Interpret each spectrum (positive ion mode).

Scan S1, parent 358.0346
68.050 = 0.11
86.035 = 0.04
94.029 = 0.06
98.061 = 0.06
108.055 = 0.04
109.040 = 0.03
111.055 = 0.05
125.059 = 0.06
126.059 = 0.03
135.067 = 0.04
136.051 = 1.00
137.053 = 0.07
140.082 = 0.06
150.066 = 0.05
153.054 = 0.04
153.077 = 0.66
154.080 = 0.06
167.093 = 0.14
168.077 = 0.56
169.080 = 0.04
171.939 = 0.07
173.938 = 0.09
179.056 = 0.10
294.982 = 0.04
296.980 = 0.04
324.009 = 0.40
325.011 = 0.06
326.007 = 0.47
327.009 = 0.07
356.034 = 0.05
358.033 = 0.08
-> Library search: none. No confident formula. Losses from the precursor: CH4O to 326.007. Fragments with one fitting formula: 140.082 C6H10N3O+, 98.061 C5H8NO+, 94.029 C5H4NO+, 68.050 C4H6N+. It comes off at 4.9 min.

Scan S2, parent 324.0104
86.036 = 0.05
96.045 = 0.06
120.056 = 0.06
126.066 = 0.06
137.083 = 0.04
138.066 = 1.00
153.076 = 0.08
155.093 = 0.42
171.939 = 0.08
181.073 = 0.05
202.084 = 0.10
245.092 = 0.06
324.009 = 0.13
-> C11H11BrN5O2+; most likely C11H10BrN5O2 as [M+H]+. No structure assigned. Estimated probability 0.73. It comes off at 4.6 min.
Chance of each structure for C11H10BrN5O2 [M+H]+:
Nc1ncc(C(=O)C2CN=C(c3cc(Br)c[nH]3)O2)[nH]1, p=0.06
Nc1nc(O)c(C2=CCNC(=O)c3[nH]c(Br)cc32)[nH]1, p=0.04
other, p=0.90
Assigned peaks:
324.009: C11H11BrN5O2+ (precursor)
202.084: C10H10N4O+•
181.073: C7H9N4O2+
171.939: C5H3BrNO+
153.076: C6H9N4O+
138.066: C6H8N3O+
137.083: C6H9N4+
126.066: C5H8N3O+
120.056: C6H6N3+
96.045: C5H6NO+

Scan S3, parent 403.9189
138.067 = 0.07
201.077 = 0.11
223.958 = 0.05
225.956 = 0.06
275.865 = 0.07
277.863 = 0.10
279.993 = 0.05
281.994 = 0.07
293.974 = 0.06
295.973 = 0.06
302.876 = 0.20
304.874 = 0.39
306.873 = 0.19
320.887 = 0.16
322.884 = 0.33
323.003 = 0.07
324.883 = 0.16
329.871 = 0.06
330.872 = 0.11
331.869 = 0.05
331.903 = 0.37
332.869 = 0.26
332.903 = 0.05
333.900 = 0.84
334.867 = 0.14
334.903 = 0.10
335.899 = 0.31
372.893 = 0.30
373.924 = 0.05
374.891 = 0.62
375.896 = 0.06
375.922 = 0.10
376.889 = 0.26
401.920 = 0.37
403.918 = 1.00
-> Reads as inorganic or metal-containing ion. Estimated probability 0.80. It comes off at 4.6 min.

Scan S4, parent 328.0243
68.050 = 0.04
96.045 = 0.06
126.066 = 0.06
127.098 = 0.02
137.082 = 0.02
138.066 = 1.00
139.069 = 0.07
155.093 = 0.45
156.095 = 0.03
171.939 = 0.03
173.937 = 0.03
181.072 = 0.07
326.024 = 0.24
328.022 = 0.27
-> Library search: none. No confident formula. Fragments with one fitting formula: 96.045 C5H6NO+. It comes off at 4.7 min.

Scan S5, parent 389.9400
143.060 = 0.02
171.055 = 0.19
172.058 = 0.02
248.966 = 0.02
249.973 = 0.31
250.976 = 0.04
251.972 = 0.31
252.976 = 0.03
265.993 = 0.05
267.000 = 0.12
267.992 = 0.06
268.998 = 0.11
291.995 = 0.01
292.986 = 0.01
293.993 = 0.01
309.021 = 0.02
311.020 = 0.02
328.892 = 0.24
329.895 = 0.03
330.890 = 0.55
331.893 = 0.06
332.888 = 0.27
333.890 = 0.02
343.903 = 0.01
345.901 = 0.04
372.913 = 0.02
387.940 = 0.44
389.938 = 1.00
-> Reads as inorganic or metal-containing ion. Estimated probability 0.80. It comes off at 4.6 min.

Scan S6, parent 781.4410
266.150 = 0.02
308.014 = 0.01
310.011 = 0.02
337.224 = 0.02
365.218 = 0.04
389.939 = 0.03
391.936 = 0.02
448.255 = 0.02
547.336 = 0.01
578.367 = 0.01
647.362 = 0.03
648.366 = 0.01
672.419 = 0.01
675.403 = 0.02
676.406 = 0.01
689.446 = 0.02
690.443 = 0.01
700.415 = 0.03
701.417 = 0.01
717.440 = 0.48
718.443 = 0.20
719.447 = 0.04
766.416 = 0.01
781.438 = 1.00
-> Tentatively Hymenamide F, CC(C)CC1NC(=O)C(CC[S+](C)[O-])NC(=O)C(C(C)C)NC(=O)C(C)NC(=O)C2CCCN2C(=O)C2CCCN2C(=O)C(CCCNC(=N)N)NC1=O or a related isomer (C35H60N10O8S, [M+H]+). Estimated probability 0.52. It comes off at 5.0 min.
Chance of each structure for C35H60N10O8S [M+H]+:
Hymenamide F, CC(C)CC1NC(=O)C(CC[S+](C)[O-])NC(=O)C(C(C)C)NC(=O)C(C)NC(=O)C2CCCN2C(=O)C2CCCN2C(=O)C(CCCNC(=N)N)NC1=O, p=0.23
other, p=0.77
Assigned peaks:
781.438: C35H61N10O8S+ (precursor)
717.440: C34H57N10O7+
675.403: C33H55N8O5S+

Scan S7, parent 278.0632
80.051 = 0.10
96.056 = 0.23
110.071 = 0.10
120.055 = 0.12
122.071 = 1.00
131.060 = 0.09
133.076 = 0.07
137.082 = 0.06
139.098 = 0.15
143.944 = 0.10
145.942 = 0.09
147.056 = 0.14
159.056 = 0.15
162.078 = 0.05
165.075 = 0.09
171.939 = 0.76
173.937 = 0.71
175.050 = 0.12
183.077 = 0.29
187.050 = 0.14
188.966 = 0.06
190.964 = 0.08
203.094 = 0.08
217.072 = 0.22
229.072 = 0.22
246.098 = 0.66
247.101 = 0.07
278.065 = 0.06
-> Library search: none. No confident formula. Fragments with one fitting formula: 139.098 C6H11N4+, 131.060 C8H7N2+. It comes off at 5.0 min.

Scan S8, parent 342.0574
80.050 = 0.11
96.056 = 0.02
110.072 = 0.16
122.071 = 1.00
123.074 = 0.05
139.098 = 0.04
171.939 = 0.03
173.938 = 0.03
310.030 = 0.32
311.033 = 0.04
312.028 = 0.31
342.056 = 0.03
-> C12H17BrN5O2+; most likely C12H16BrN5O2 as [M+H]+. No structure assigned. This scan alone may not settle the call. Estimated probability 0.71. It comes off at 4.7 min.
Chance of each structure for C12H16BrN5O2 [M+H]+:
CN1C(=N)NC(=O)C1CCCNC(=O)c1cc(Br)c[nH]1 (in silico), p=0.10
other, p=0.90
Assigned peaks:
342.056: C12H17BrN5O2+ (precursor)
310.030: C11H13BrN5O+
122.071: C6H8N3+
110.072: C5H8N3+
80.050: C5H6N+

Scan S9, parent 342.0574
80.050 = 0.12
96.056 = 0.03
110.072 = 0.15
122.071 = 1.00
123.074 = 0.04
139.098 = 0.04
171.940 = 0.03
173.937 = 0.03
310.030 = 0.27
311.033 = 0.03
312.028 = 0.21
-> Best ion formula, uncertain: C12H17BrN5O2+. This scan alone may not settle the call. Estimated probability 0.72. It comes off at 4.8 min.
Chance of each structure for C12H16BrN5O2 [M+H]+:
CN1C(=N)NC(=O)C1CCCNC(=O)c1cc(Br)c[nH]1 (in silico), p=0.10
other, p=0.90
Assigned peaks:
310.030: C11H13BrN5O+
139.098: C6H11N4+
122.071: C6H8N3+
110.072: C5H8N3+
80.050: C5H6N+

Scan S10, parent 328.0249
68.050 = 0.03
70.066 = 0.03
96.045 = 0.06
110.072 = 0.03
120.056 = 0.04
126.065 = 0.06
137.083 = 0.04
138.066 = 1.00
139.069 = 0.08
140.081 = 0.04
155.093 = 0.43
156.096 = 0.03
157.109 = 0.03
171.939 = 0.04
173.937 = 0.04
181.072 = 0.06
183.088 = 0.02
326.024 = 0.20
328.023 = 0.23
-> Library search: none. No confident formula. Fragments with one fitting formula: 138.066 C6H8N3O+, 126.065 C5H8N3O+, 96.045 C5H6NO+. It comes off at 4.6 min.

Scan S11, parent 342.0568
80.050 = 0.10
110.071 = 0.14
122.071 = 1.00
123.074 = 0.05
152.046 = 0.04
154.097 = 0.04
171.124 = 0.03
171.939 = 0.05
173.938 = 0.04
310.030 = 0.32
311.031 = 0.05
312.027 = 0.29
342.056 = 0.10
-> C12H17BrN5O2+; most likely C12H16BrN5O2 as [M+H]+. No structure assigned. This scan alone may not settle the call. Estimated probability 0.70. It comes off at 4.7 min.
Chance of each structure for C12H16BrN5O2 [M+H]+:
CN1C(=N)NC(=O)C1CCCNC(=O)c1cc(Br)c[nH]1 (in silico), p=0.10
other, p=0.90
Assigned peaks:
342.056: C12H17BrN5O2+ (precursor)
310.030: C11H13BrN5O+
171.939: C5H3BrNO+
154.097: C7H12N3O+
122.071: C6H8N3+
110.071: C5H8N3+
80.050: C5H6N+

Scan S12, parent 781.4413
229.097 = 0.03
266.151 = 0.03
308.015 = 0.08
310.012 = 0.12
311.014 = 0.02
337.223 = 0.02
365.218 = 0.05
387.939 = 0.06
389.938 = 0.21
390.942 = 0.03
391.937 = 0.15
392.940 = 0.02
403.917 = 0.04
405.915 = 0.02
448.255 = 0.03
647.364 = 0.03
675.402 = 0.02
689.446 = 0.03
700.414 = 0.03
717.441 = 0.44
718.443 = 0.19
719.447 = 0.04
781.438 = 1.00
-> Tentatively Hymenamide F, CC(C)CC1NC(=O)C(CC[S+](C)[O-])NC(=O)C(C(C)C)NC(=O)C(C)NC(=O)C2CCCN2C(=O)C2CCCN2C(=O)C(CCCNC(=N)N)NC1=O or a related isomer (C35H60N10O8S, [M+H]+). This scan alone may not settle the call. Estimated probability 0.51. It comes off at 5.0 min.
Chance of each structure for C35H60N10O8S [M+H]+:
Hymenamide F, CC(C)CC1NC(=O)C(CC[S+](C)[O-])NC(=O)C(C(C)C)NC(=O)C(C)NC(=O)C2CCCN2C(=O)C2CCCN2C(=O)C(CCCNC(=N)N)NC1=O, p=0.19
other, p=0.81
Assigned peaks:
781.438: C35H61N10O8S+ (precursor)
700.414: C34H54N9O7+

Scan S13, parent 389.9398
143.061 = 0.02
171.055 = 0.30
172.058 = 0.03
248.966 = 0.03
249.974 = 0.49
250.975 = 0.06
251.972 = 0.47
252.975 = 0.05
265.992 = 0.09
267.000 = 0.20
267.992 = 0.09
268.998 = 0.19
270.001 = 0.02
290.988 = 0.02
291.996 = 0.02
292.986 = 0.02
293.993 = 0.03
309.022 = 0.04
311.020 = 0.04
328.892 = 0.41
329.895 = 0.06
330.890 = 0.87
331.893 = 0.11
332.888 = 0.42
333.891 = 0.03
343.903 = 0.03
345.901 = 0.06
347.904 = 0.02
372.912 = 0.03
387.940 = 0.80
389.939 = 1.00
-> Reads as inorganic or metal-containing ion. Estimated probability 0.80. It comes off at 4.7 min.

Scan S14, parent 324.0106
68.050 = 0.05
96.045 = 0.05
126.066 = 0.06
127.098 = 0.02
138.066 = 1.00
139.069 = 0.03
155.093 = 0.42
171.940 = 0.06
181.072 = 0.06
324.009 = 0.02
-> C11H11BrN5O2+; most likely C11H10BrN5O2 as [M+H]+. No structure assigned. Estimated probability 0.73. It comes off at 4.7 min.
Chance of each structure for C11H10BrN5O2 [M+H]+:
Nc1ncc(C(=O)C2CN=C(c3cc(Br)c[nH]3)O2)[nH]1, p=0.06
Nc1nc(O)c(C2=CCNC(=O)c3[nH]c(Br)cc32)[nH]1, p=0.04
other, p=0.90
Assigned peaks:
324.009: C11H11BrN5O2+ (precursor)
181.072: C7H9N4O2+
171.940: C5H3BrNO+
138.066: C6H8N3O+
126.066: C5H8N3O+
96.045: C5H6NO+
68.050: C4H6N+

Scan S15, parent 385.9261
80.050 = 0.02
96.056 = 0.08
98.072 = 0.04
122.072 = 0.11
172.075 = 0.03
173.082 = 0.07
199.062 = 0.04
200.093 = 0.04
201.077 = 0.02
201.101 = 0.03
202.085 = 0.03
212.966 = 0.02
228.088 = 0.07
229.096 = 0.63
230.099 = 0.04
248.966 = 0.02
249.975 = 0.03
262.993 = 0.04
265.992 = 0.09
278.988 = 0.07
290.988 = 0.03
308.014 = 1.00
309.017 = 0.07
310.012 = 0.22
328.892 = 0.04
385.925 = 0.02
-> C11H10Br2N5O+; most likely C11H9Br2N5O as [M+H]+. No structure assigned. Much of the strong signal is not assigned to this ion. It comes off at 4.9 min.

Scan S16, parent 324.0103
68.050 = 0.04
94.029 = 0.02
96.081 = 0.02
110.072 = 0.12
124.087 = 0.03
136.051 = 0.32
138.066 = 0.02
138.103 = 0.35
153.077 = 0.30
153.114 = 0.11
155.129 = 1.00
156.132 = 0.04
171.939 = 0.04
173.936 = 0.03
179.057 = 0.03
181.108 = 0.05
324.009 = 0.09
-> C11H11BrN5O2+; most likely C11H10BrN5O2 as [M+H]+. No structure assigned. Much of the strong signal is not assigned to this ion. It comes off at 5.0 min.

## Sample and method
Sample origin: Axinella (sponge)
This injection: setting: Solomon Islands; extract: dichloromethane-methanol (1:1); method: C18 reversed phase, positive ESI, Bruker ImpactII Qq-TOF; material: frozen sponge tissue
Data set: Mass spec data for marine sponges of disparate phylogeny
